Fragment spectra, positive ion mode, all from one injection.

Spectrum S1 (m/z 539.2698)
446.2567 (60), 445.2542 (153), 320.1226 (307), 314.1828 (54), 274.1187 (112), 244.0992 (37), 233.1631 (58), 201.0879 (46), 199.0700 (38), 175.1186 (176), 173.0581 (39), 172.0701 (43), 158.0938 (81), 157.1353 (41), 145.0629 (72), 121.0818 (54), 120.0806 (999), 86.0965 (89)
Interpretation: Fragments with one fitting formula: 120.0806 C8H10N+, 86.0965 C5H12N+. Possible markers: 120.0806 (phenylalanine immonium). Formula: undetermined. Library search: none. Observed at 214 s.

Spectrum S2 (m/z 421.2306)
421.2300 (999, C20H34N2NaO6+ precursor), 419.3112 (123), 419.2707 (234), 419.2119 (75), 321.1433 (443), 307.1514 (98, C15H24NaO5+ (loss of C5H10N2O)), 293.1371 (91, C16H21O5+ (loss of C4H13N2NaO)), 251.1250 (72, C12H20NaO4+ (loss of C8H14N2O2)), 249.1099 (72, C12H18NaO4+ (loss of C8H16N2O2)), 237.1130 (113), 221.0542 (176), 193.0828 (91, C9H14NaO3+), 191.0662 (95, C6H11N2O5+), 179.0698 (75, C10H11O3+), 146.9806 (247, C4N2NaO3+), 141.0874 (94), 137.0576 (96, C6H10NaO2+), 123.0404 (84, C2H7N2O4+)
Interpretation: Ion formula probably C20H34N2NaO6+. Confidence 0.54. Observed at 704 s.

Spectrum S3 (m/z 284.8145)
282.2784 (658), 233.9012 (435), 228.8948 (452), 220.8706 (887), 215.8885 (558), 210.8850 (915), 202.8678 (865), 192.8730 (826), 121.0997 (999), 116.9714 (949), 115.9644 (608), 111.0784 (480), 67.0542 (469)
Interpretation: Likely inorganic or metal-containing ion. Confidence 0.65. Observed at 622 s.

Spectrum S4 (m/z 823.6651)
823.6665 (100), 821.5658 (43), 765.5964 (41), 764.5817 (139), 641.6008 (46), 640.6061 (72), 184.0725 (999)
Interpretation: Ion formula probably C46H93N2NaO6P+. Confidence 0.89. Observed at 565 s.

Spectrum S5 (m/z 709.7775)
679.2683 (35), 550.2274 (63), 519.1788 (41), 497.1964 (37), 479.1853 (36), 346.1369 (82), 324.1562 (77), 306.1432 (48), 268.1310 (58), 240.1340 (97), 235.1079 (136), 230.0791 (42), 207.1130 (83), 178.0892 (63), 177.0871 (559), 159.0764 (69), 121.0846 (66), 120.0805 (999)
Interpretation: Fragments with one fitting formula: 159.0764 C6H11N2O3+, 120.0805 C8H10N+. Possible markers: 120.0805 (phenylalanine immonium). Formula: undetermined. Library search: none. Observed at 251 s.

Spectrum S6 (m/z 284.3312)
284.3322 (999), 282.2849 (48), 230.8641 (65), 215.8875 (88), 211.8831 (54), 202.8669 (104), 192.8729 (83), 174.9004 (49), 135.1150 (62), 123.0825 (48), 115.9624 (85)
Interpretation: Ion formula probably C19H42N+. Observed at 624 s.

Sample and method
Organism: Homo sapiens
Instrument: maXis
Preparation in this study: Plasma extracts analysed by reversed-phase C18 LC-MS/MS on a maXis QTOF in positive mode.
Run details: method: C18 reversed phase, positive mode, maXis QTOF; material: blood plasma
Project: ONR - Human-Plasma - QTOF
Tags: human, plasma
